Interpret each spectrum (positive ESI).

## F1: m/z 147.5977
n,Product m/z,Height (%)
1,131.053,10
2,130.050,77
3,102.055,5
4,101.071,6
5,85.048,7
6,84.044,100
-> No formula scored well. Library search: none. The spectrum may be mixed. tR 538 s. Energy setting: 40.

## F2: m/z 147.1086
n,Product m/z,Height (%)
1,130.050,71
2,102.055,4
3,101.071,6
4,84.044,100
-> No formula scored well. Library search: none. The spectrum may be mixed. tR 538 s. Energy setting: 40.

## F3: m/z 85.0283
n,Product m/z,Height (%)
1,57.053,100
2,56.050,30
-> Ion C4H5O2+, likely [M+H]+ of C4H4O2; structure open. The spectrum may be mixed. tR 539 s. Energy setting: 40.

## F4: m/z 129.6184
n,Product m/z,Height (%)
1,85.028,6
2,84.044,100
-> No formula scored well. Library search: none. The spectrum may be mixed. tR 539 s. Energy setting: 40.

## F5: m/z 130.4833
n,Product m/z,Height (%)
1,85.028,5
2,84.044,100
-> No formula scored well. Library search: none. The spectrum may be mixed. tR 539 s. Energy setting: 40.

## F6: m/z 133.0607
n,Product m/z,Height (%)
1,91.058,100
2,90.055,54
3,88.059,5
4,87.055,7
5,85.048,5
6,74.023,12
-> The ion is C4H9N2O3+. The spectrum may be mixed. tR 540 s. Energy setting: 40.

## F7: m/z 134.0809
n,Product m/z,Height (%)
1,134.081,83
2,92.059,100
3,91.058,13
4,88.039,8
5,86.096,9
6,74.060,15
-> Losses from the precursor: C2H4O2 to 74.060. Low-mass fragments fit 88.039 C3H6NO2+, 86.096 C5H12N+, 74.060 C3H8NO+. No formula scored well. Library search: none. tR 540 s. Energy setting: 40.

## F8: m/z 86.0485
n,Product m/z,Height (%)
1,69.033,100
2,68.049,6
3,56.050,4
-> No formula scored well. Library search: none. The spectrum may be mixed. tR 541 s. Energy setting: 40.

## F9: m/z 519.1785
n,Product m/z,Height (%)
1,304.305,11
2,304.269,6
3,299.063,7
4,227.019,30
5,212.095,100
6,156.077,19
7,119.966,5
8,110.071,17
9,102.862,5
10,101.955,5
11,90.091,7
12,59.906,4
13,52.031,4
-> Low-mass fragments fit 156.077 C6H10N3O2+, 110.071 C5H8N3+, 90.091 C4H12NO+. No formula scored well. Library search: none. tR 541 s. Energy setting: 40.

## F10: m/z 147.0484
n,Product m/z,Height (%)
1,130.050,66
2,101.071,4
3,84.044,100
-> No formula scored well. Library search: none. The spectrum may be mixed. tR 541 s. Energy setting: 40.

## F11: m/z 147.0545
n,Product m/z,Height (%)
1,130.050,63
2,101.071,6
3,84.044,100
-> Low-mass fragments fit 84.044 C4H6NO+. No formula scored well. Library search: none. The spectrum may be mixed. tR 543 s. Energy setting: 40.

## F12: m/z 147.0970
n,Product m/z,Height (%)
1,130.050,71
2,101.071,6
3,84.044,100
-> No formula scored well. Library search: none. The spectrum may be mixed. tR 543 s. Energy setting: 40.

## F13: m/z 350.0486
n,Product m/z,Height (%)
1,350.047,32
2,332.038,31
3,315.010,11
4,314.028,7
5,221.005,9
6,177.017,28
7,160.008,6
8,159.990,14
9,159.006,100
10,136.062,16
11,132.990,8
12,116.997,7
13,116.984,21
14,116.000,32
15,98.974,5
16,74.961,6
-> Losses from the precursor: H2O to 332.038, H2O + NH3 to 315.010. Low-mass fragments fit 136.062 C5H6N5+. No formula scored well. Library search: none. tR 544 s. Energy setting: 40.

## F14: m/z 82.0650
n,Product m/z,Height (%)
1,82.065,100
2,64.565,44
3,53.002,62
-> The ion is C5H8N+. May be an in-source fragment. tR 547 s. Energy setting: 40.

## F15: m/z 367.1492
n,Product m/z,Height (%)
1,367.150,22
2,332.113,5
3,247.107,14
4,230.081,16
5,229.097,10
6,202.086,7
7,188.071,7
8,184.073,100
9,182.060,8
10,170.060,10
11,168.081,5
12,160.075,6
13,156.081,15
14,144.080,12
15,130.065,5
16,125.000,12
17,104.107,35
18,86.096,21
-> Tentative formulas, best first: C17H23N2O7+, score 0.83. If right, neutral C17H22N2O7, [M+H]+. Under C17H23N2O7+: assigned ions: 332.113 C17H18NO6+, 247.107 C13H15N2O3+, 230.081 C13H12NO3+, 229.097 C13H13N2O2+, 202.086 C12H12NO2+, 188.071 C11H10NO2+, 182.060 C12H8NO+, 170.060 C11H8NO+, 168.081 C12H10N+, 160.075 C10H10NO+, 156.081 C11H10N+, 144.080 C10H10N+, 130.065 C9H8N+, 104.107 C5H14NO+, 86.096 C5H12N+. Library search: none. tR 549 s. Energy setting: 40.

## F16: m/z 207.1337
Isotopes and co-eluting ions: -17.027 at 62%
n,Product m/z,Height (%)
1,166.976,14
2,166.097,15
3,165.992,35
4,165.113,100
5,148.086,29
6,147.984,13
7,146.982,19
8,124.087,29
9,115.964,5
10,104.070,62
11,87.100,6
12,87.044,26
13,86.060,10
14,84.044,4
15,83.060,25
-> Possibly a dimer of the ion at 104.070. Low-mass fragments fit 165.113 C8H13N4+, 148.086 C8H10N3+, 124.087 C6H10N3+, 104.070 C4H10NO2+, 87.044 C4H7O2+, 86.060 C4H8NO+. No formula scored well. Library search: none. tR 553 s. Energy setting: 40.

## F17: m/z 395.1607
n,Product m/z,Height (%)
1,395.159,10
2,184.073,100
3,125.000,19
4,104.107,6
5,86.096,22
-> Low-mass fragments fit 104.107 C5H14NO+, 86.096 C5H12N+. Tentative formulas, best first: C20H25ClN4NaO+, score 0.12. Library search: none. tR 554 s. Energy setting: 40.

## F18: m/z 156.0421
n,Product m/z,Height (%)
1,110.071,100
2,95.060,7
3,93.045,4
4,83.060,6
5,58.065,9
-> Ion formula probably C3H11NO4P+. This spectrum alone may not be enough to confirm it. Some main peaks are unassigned, so the spectrum may be mixed. The spectrum may be mixed. tR 554 s. Energy setting: 40.

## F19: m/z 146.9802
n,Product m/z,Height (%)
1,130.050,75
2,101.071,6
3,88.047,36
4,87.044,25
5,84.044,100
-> No formula scored well. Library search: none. The spectrum may be mixed. tR 555 s. Energy setting: 40.

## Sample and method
MS platform: Thermo Q Exactive HF-X Orbitrap
Method: data-dependent MS/MS, positive mode
Run type: pooled QC
Sample: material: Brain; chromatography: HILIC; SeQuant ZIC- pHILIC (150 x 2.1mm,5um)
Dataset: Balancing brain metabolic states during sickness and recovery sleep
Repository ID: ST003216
